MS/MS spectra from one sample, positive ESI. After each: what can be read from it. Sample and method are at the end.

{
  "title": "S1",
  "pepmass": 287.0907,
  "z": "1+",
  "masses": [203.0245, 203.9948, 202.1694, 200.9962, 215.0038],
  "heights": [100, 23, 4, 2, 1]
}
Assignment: Best ion formula, uncertain: C16H15O5+. This scan alone may not settle the call. Some main peaks are unassigned, so the spectrum may be mixed. RT 4510 s. Collision energy 35.

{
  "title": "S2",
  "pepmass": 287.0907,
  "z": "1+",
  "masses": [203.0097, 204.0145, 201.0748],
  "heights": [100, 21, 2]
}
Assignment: Best ion formula, uncertain: C16H15O5+. This scan alone may not settle the call. Some main peaks are unassigned, so the spectrum may be mixed. RT 4508 s. Collision energy 35.

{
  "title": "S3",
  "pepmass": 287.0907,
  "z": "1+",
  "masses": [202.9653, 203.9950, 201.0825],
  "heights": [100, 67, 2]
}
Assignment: Best ion formula, uncertain: C16H15O5+. This scan alone may not settle the call. Some main peaks are unassigned, so the spectrum may be mixed. RT 4513 s. Collision energy 35.

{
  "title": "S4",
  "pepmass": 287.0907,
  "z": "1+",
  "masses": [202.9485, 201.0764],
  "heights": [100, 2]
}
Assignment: Best ion formula, uncertain: C16H15O5+. This scan alone may not settle the call. Some main peaks are unassigned, so the spectrum may be mixed. RT 4508 s. Collision energy 35.

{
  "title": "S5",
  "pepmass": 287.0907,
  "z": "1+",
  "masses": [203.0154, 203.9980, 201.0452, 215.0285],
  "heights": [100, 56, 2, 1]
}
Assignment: Best ion formula, uncertain: C16H15O5+. This scan alone may not settle the call. Some main peaks are unassigned, so the spectrum may be mixed. RT 4512 s. Collision energy 35.

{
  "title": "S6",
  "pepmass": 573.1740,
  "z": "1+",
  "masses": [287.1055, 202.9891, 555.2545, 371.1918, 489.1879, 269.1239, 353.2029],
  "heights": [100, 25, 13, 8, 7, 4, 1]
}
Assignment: Candidate ion formulas, none certain: C25H34O13P+ 0.29. RT 4513 s. Collision energy 35.

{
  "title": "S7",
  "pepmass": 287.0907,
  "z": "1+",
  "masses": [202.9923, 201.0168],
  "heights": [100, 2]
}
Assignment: Best ion formula, uncertain: C16H15O5+. This scan alone may not settle the call. Some main peaks are unassigned, so the spectrum may be mixed. RT 4512 s. Collision energy 35.

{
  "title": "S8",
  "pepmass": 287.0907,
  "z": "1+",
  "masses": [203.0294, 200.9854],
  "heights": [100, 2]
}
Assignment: Best ion formula, uncertain: C16H15O5+. This scan alone may not settle the call. Some main peaks are unassigned, so the spectrum may be mixed. RT 4510 s. Collision energy 35.

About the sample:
Listed for the study as a whole: Petroselinum crispum, blank sample
MS platform: LTQ-FT (Thermo Fisher Scientific)
Sample metadata: organism: Petroselinum crispum; tissue: shoot; cultivar: Paramount; treatment: cultivation shelf grown, 34S labeled
Title: LC-MS analysis of parsley
